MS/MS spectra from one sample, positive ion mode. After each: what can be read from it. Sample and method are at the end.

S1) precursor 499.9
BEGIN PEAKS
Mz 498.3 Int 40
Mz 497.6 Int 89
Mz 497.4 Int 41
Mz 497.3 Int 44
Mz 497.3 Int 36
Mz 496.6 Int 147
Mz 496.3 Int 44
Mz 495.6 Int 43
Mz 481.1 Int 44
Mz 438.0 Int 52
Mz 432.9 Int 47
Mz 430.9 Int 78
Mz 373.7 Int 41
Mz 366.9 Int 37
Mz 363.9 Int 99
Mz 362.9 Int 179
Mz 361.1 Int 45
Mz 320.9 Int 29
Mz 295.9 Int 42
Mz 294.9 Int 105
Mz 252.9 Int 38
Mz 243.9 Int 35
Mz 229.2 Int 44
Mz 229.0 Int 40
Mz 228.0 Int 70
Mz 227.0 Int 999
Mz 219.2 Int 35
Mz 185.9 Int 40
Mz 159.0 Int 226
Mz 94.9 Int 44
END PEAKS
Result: Reads as inorganic or metal-containing ion. Confidence 0.80. Observed at 12.5 min.

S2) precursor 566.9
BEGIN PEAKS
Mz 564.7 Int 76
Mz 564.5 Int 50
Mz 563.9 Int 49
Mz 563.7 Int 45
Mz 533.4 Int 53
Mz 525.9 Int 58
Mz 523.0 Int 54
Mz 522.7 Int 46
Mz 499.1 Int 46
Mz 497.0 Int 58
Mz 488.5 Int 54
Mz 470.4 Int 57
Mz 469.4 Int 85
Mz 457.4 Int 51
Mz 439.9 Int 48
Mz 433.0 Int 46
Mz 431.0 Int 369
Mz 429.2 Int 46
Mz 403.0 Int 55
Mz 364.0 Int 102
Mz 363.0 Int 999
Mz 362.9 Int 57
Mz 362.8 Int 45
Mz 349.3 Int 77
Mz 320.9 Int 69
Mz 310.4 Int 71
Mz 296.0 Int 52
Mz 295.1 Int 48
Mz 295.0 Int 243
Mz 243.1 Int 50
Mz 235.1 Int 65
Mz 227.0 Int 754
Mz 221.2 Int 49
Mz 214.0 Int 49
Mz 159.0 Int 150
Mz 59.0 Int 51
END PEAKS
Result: Reads as inorganic or metal-containing ion. A better scan would help confirm this. Confidence 0.73. Observed at 11.2 min.

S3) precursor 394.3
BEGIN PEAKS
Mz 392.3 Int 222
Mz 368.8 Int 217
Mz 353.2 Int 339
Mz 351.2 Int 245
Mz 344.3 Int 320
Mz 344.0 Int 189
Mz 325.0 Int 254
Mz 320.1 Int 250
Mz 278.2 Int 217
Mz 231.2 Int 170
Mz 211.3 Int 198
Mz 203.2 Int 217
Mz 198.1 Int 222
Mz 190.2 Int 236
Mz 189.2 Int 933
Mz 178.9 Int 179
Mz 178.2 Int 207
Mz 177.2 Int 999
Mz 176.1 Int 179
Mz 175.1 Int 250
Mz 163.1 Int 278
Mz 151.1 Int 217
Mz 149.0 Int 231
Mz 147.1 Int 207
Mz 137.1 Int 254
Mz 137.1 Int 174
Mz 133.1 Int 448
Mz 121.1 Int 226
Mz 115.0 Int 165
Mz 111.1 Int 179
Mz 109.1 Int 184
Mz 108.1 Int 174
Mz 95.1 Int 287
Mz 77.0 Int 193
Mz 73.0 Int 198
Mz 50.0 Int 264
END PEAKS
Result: Ion formula probably C23H40NO4+. Observed at 9.3 min.

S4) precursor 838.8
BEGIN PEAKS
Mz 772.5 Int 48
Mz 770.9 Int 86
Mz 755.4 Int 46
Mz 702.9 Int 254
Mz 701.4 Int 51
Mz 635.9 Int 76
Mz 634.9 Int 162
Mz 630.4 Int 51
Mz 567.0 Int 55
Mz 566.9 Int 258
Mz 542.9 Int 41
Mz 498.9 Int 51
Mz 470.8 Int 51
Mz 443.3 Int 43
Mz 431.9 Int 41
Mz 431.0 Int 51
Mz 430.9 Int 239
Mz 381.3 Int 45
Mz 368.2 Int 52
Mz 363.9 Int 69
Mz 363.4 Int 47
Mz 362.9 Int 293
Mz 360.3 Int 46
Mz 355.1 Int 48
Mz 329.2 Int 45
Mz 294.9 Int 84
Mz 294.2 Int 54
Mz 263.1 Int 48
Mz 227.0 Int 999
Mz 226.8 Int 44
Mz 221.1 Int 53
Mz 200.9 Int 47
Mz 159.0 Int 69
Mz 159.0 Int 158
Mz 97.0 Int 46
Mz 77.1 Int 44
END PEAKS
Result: Reads as salt cluster ion (C9H11N2O25Na11K+). A better scan would help confirm this. Confidence 0.67. Observed at 12.5 min.

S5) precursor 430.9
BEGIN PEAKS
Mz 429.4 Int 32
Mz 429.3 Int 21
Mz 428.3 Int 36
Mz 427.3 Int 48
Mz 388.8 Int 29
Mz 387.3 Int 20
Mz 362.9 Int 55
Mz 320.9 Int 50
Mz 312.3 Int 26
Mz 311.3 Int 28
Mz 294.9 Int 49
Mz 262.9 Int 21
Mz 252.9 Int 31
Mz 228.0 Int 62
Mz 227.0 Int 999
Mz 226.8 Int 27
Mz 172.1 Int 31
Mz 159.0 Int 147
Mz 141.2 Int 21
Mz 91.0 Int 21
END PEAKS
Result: Reads as inorganic or metal-containing ion. Confidence 0.80. Observed at 10.9 min.

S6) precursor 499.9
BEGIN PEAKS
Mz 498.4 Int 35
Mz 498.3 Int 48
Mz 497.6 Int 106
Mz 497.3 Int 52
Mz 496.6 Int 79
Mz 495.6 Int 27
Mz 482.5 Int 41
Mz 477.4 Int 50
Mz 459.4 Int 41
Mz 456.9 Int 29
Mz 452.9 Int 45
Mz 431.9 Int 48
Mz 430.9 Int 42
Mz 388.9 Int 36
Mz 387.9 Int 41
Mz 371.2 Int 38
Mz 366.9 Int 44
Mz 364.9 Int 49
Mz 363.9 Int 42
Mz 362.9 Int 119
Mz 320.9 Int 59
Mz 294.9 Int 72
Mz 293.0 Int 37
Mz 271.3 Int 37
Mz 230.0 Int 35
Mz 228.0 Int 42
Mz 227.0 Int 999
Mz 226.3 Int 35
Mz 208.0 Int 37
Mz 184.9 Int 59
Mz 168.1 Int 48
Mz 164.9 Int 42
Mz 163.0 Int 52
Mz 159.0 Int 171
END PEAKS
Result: Reads as inorganic or metal-containing ion. Confidence 0.80. Observed at 11.8 min.

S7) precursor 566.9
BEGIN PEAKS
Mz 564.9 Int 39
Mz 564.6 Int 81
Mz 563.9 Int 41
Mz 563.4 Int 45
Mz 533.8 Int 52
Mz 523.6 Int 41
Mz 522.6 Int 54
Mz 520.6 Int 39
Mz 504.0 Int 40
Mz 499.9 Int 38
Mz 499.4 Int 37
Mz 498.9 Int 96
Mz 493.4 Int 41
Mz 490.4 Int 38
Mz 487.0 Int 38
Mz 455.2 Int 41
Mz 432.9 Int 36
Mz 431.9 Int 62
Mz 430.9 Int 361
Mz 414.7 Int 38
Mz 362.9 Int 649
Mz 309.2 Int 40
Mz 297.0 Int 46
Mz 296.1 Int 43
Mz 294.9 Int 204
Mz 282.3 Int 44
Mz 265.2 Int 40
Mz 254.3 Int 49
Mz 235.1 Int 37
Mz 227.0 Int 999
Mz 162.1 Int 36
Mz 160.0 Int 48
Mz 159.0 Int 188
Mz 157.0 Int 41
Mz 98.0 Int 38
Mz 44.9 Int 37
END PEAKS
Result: Reads as inorganic or metal-containing ion. Confidence 0.80. Observed at 11.7 min.

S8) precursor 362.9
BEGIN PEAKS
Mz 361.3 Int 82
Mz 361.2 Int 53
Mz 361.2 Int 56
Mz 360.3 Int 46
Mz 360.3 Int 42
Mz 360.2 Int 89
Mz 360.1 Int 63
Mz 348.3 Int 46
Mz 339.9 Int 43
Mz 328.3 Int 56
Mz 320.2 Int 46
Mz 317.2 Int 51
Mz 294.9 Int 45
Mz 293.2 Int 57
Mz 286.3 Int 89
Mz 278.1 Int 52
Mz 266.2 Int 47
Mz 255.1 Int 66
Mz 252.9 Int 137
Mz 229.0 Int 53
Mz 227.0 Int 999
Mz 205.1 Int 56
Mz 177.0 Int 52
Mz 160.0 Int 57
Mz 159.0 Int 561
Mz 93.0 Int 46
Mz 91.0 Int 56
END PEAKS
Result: Reads as inorganic or metal-containing ion. A better scan would help confirm this. Confidence 0.70. Observed at 10.9 min.

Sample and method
Species: Cyanobacteria
Instrument: maXis
Study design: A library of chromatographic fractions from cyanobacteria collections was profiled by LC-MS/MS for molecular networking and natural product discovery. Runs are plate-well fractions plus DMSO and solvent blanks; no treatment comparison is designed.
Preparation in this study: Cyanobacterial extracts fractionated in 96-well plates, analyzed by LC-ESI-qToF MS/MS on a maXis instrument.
Method: LC-ESI-qToF MS/MS, maXis
Project: Cyanobacteria
